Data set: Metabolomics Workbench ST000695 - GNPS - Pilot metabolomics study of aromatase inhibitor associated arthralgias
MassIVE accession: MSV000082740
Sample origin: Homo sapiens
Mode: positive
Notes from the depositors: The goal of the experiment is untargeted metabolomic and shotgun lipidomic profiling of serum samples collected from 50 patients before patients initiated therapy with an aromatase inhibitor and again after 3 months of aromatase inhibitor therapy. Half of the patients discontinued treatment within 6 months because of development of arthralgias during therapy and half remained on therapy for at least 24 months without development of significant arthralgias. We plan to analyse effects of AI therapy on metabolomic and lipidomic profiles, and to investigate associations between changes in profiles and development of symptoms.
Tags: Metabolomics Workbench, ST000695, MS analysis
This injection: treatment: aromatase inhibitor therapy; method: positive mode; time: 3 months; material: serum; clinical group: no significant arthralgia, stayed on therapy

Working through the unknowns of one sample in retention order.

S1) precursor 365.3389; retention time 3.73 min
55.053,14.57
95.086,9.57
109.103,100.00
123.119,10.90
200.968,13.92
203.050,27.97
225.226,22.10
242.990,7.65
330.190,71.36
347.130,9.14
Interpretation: Tentative composition C24H45O2+.

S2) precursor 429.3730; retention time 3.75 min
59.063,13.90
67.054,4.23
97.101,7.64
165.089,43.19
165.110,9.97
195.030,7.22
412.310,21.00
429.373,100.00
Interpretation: Tentative composition C29H49O2+. This scan alone may not settle the call.

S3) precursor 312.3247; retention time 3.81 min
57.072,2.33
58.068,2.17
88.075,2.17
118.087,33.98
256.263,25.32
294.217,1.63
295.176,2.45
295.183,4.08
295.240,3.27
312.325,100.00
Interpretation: Mass differences fit C4H8 to 256.263. Fragments with one fitting formula: 88.075 C4H10NO+. No confident formula. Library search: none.

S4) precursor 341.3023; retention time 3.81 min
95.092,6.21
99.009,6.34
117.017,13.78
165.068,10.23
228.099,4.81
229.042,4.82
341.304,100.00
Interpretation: Tentative composition C21H41O3+. This scan alone may not settle the call.

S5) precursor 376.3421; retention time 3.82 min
85.104,4.90
99.116,5.29 = C7H15+
109.101,4.62 = C8H13+
137.131,6.22
182.194,10.75
267.273,27.29
341.278,9.81
341.304,100.00 = C21H41O3+ loss of H2O + NH3
359.316,84.62 = C21H43O4+ loss of NH3
376.341,37.79 = C21H46NO4+ precursor
Interpretation: Tentative composition C21H46NO4+. This ion alone may not settle the call.

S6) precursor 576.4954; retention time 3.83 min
159.114,6.75
279.232,51.56 = C18H31O2+
319.264,6.70 = C21H35O2+
461.362,11.49 = C29H49O4+
496.414,12.32 = C33H54NO2+ loss of C3H12O2
531.275,17.27
541.468,22.83
558.453,12.65
559.470,100.00 = C36H63O4+ loss of NH3
576.498,92.92 = C36H66NO4+ precursor
Interpretation: Likely formula C36H62O4 ([M+NH4]+, ion C36H66NO4+).

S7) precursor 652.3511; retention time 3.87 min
163.113,2.58
219.175,2.57
361.100,3.69
467.124,3.41
523.203,18.66 = C26H37O7P2+
579.261,17.99
635.326,100.00 = C34H53O7P2+ loss of NH3
652.356,13.31 = C34H56NO7P2+ precursor
Interpretation: Tentative composition C34H56NO7P2+.

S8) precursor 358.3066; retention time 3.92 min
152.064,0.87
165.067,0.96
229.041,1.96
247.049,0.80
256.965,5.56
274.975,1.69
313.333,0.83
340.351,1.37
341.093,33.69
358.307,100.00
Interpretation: Composition C22H41NNaO+; not identified further. This ion alone may not settle the call.

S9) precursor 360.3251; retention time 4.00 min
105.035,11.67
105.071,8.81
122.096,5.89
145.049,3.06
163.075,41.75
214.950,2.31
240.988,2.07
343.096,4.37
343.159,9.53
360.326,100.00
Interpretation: Composition C24H42NO+; not identified further.

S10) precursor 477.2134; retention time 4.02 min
117.011,5.89
147.020,5.52 = C5H8O3P+
165.033,13.57 = C5H10O4P+
183.040,23.41
229.002,55.81 = C5H11O6P2+
361.094,4.63
379.106,15.19 = C15H25O7P2+ loss of C7H14
417.158,15.27 = C19H31O6P2+ loss of C3H8O
435.168,100.00 = C19H33O7P2+ loss of C3H6
477.217,59.47 = C22H39O7P2+ precursor
Interpretation: Tentative composition C22H39O7P2+. Class: Benzene and substituted derivatives.

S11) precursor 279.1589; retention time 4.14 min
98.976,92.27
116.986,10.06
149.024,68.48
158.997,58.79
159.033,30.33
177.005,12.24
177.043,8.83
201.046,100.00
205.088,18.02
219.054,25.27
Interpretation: Tentative composition C16H23O4+. Possibly formed in the source. Some main peaks are unassigned, so the spectrum may be mixed.

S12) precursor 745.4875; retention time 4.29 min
163.112,4.14 = C11H15O+
219.175,100.00 = C15H23O+
672.402,2.78
728.460,11.77
745.487,87.26 = C44H65N4O6+ precursor
Interpretation: [M+NH4]+ of C44H61N3O6; best candidate, uncertain: CC(C)(C)c1cc(Cn2c(=O)n(Cc3cc(C(C)(C)C)c(O)c(C(C)(C)C)c3)c(=O)n(Cc3cc(C(C)(C)C)c(O)c(C(C)(C)C)c3)c2=O)ccc1O. Class: Benzene and substituted derivatives.
Candidates for C44H61N3O6 [M+NH4]+, with the chance of each: CC(C)(C)c1cc(Cn2c(=O)n(Cc3cc(C(C)(C)C)c(O)c(C(C)(C)C)c3)c(=O)n(Cc3cc(C(C)(C)C)c(O)c(C(C)(C)C)c3)c2=O)ccc1O (0.67) | not listed (0.33)

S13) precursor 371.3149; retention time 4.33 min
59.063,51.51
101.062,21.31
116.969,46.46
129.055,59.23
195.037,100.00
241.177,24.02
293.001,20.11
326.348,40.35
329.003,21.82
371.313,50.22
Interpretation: Composition C22H43O4+; not identified further. This scan alone may not settle the call. Some main peaks are unassigned, so the spectrum may be mixed.

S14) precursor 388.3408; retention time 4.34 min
59.057,3.35
71.089,7.65
101.060,14.03 = C5H9O2+
111.045,13.64 = C6H7O2+
129.056,71.53 = C6H9O3+
147.066,19.37 = C6H11O4+
241.179,24.34
259.189,31.13 = C14H27O4+
371.213,4.69
371.314,100.00
Interpretation: Composition C22H46NO4+; not identified further. This ion alone may not settle the call.

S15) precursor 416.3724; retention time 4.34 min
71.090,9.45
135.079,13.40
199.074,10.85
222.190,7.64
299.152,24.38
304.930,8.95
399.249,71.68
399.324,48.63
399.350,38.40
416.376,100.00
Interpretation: Tentative composition C24H50NO4+.
